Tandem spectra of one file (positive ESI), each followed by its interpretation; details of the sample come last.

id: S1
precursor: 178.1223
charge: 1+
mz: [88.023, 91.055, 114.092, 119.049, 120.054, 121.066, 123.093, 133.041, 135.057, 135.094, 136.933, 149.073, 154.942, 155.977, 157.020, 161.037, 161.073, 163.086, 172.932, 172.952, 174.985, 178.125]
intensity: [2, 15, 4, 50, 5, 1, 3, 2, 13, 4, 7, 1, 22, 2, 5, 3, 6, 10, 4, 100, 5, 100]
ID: Losses from the precursor: C3H9N to 119.049. By mass alone: 91.055 C7H7+. No formula scored well. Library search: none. Retention time: 0.5 min.

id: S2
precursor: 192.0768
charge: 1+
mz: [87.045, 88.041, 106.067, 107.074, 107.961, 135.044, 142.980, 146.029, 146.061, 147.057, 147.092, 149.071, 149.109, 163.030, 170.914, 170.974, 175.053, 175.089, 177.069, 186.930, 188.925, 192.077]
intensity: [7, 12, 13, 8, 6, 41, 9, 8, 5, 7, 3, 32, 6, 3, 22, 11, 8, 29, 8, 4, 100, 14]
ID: C9H10N3O2+; most likely C9H9N3O2 as [M+H]+. No structure assigned. Some main peaks are unassigned, so the spectrum may be mixed. Retention time: 0.5 min.

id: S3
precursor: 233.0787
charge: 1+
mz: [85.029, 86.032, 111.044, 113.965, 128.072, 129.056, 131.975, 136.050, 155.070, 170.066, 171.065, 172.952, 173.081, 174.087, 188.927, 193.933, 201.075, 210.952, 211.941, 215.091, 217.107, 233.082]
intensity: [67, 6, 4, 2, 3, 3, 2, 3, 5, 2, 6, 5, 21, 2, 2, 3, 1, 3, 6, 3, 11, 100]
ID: Best ion formula, uncertain: C13H13O4+. The call may need more than this one scan. Confidence 0.50. Retention time: 0.6 min.
Annotated peaks: m/z 85.029 C4H5O2+ | m/z 111.044 C6H7O2+ | m/z 129.056 C6H9O3+ | m/z 233.082 precursor

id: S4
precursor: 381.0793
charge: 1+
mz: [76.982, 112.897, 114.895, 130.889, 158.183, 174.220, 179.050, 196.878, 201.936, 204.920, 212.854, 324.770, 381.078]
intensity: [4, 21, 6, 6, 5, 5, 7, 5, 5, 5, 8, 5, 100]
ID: Reads as inorganic or metal-containing ion. A better scan would help confirm this. Confidence 0.78. Retention time: 0.5 min.

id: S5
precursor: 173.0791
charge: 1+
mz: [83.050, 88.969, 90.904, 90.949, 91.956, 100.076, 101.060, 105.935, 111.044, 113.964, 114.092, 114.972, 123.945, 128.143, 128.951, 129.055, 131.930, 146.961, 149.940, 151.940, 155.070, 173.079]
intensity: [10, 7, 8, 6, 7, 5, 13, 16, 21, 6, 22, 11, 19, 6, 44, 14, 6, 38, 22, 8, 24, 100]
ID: Reads as inorganic or metal-containing ion. A better scan would help confirm this. Confidence 0.73. Retention time: 0.5 min.

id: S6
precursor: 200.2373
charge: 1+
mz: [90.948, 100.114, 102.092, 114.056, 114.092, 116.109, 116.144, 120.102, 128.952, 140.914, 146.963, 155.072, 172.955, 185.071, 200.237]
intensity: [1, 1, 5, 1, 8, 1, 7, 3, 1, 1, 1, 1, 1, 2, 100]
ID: Best ion formula, uncertain: C13H30N+. Retention time: 0.5 min.

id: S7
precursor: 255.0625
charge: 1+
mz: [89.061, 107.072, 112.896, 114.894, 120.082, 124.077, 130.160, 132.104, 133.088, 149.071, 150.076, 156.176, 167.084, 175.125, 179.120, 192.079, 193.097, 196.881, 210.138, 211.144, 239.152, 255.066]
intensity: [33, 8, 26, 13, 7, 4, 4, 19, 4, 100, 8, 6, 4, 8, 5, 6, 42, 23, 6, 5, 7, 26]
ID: By mass alone: 89.061 C4H9O2+. No formula scored well. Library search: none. Retention time: 0.6 min.

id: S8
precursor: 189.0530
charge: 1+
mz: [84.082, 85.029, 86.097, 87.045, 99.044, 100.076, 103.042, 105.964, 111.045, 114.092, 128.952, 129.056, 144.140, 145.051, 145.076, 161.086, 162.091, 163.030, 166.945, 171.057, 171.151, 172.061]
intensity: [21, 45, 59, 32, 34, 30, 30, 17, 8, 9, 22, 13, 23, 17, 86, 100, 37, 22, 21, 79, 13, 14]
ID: By mass alone: 87.045 C4H7O2+, 85.029 C4H5O2+. No formula scored well. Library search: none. Retention time: 0.6 min.

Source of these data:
Sample origin: Homo sapiens
Instrument: Q Exactive
Study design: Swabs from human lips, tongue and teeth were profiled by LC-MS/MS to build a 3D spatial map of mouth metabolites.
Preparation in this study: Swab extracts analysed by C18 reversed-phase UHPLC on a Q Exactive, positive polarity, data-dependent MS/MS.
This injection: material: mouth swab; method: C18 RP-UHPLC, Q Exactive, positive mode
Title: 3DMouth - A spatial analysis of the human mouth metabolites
Keywords: Human, Swab, Mouth, Teeth
MassIVE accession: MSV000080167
